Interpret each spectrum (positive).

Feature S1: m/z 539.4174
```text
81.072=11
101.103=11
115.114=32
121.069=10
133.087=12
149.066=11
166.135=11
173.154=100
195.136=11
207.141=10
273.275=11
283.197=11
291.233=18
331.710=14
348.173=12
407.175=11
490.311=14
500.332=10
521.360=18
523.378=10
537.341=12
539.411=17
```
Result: Ion formula C28H59O9+; adduct and structure open. This scan alone may not settle the call. Eluted at 6.3 min.

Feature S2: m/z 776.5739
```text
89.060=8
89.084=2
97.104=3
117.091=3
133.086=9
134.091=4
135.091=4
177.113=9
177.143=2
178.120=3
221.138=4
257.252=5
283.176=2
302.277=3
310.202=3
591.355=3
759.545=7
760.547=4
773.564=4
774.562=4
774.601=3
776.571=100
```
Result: Losses from the precursor: NH3 to 759.545. Ion formula probably C38H82NO14+. Eluted at 6.6 min.

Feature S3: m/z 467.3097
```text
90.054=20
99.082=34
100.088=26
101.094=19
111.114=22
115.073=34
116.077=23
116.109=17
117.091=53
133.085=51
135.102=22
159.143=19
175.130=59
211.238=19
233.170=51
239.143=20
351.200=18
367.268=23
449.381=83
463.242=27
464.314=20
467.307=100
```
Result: By mass alone: 116.109 C6H14NO+, 99.082 C6H11O+, 90.054 C3H8NO2+. No formula scored well. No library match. Eluted at 7.5 min.

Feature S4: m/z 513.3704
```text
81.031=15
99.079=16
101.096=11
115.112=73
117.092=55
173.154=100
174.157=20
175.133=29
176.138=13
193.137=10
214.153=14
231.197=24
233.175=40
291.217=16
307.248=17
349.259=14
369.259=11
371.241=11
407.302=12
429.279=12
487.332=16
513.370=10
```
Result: Candidate ion formulas, none certain: C31H49N2O4+, score 0.09. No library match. Eluted at 8.3 min.

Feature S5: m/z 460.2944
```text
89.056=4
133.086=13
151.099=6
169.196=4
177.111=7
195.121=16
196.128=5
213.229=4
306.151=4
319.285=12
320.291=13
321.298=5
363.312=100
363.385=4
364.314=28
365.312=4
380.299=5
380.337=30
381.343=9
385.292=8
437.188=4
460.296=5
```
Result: Losses from the precursor: SO3 to 380.337. Tentatively CCCCCCCCCCCCOCCOCCOCCOCCOS(=O)(=O)O or a related isomer (C20H42O8S, [M+NH4]+). Eluted at 6.0 min.
Possible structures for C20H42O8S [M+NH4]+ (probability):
CCCCCCCCCCCCOCCOCCOCCOCCOS(=O)(=O)O 61%
other 39%

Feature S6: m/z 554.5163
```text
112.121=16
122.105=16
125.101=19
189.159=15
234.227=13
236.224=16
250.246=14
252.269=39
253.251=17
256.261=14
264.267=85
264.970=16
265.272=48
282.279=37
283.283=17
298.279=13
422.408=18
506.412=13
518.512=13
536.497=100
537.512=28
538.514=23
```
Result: Ion formula probably C34H68NO4+. Some main peaks are unassigned, so the spectrum may be mixed. Eluted at 9.5 min.

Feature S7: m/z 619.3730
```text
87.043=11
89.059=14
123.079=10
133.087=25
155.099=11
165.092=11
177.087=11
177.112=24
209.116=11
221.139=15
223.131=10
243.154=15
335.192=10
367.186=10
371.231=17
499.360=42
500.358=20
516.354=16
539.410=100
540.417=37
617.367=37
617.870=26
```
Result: By mass alone: 89.059 C4H9O2+, 87.043 C4H7O2+. No formula scored well. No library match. Eluted at 6.3 min.

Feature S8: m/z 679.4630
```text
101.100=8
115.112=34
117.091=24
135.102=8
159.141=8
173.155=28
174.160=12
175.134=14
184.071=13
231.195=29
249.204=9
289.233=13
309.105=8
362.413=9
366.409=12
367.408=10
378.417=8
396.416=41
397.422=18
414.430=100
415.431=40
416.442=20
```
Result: Ion formula probably C33H68NaO12+. This ion alone may not settle the call. Eluted at 8.0 min.

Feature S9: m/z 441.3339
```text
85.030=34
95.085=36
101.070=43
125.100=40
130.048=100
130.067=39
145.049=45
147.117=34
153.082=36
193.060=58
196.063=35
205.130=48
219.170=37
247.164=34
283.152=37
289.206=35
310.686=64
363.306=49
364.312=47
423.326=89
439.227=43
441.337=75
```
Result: Losses from the precursor: H2O to 423.326. By mass alone: 101.070 C4H9N2O+, 85.030 C4H5O2+. No formula scored well. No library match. Eluted at 6.0 min.

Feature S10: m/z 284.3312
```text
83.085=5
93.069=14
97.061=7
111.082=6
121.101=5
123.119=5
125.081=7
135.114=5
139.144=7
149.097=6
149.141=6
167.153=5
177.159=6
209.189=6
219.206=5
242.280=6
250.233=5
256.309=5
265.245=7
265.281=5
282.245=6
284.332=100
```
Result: By mass alone: 83.085 C6H11+. No formula scored well. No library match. Eluted at 6.4 min.

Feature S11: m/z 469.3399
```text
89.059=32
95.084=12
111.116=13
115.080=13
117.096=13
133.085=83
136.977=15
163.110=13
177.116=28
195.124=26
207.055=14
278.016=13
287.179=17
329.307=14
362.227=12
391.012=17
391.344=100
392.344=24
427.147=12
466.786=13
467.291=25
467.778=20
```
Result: By mass alone: 111.116 C8H15+, 89.059 C4H9O2+. Possible markers: 89.059 (polyethylene glycol unit). No formula scored well. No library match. Eluted at 7.2 min.

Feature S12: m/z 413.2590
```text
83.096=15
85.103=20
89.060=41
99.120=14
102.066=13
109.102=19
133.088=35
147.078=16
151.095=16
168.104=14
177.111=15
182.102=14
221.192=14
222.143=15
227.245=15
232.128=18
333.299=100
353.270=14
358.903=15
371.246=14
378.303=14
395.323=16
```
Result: Losses from the precursor: C2H2O to 371.246. By mass alone: 109.102 C8H13+, 89.060 C4H9O2+, 85.103 C6H13+. Possible markers: 89.060 (polyethylene glycol unit). No formula scored well. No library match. Eluted at 6.5 min.

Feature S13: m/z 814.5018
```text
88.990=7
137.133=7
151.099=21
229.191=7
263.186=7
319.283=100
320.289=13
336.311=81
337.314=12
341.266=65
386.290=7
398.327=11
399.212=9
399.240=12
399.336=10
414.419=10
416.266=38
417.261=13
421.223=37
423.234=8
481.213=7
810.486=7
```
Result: Tentatively 2-[2-(2-dodecoxyethoxy)ethoxy]ethyl hydrogen sulfate, CCCCCCCCCCCCOCCOCCOCCOS(=O)(=O)O or a related isomer (C18H38O7S, [2M+NH4]+). This ion alone may not settle the call. Eluted at 6.0 min.

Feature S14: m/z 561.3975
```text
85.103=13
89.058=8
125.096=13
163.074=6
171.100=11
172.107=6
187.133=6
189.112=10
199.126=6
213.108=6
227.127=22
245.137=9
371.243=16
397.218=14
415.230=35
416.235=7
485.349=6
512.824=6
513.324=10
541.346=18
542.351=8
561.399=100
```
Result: Ion formula probably C28H58NaO9+. This ion alone may not settle the call. Eluted at 6.3 min.

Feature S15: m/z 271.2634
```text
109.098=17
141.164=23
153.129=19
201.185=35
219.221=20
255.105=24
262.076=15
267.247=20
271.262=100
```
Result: Likely formula C17H34O2 ([M+H]+, ion C17H35O2+). Eluted at 7.8 min.

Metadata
Sample origin: Homo sapiens
Acquired on: maXis
Study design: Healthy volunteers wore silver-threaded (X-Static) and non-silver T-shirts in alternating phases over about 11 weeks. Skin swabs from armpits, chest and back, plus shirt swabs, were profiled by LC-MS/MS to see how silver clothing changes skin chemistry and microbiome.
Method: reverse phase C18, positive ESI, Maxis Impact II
Material: skin swab, armpit
Time: Week 11
Clinical group: healthy
Study: Lululemon clothes study
